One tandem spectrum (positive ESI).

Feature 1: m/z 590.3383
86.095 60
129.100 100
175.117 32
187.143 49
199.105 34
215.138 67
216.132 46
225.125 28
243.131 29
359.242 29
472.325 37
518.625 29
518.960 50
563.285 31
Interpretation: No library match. No confident formula. By mass alone: 86.095 C5H12N+. Elutes at 216 s.

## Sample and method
Source given for the study: food metagenome
MS platform: maXis
Preparation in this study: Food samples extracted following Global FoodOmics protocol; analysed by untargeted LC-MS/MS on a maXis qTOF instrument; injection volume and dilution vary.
Study design: A large collection of diverse food and beverage samples analysed by untargeted LC-MS/MS under the Global FoodOmics protocol. The data are used to build a food chemical inventory and molecular family trees (Qemistree). There is no experimental intervention.
Material: usipa (boiled maize flour)
Method: dilution 10x
Project: GFOP - subsets - Qemistree
Tags: food, global foodomics
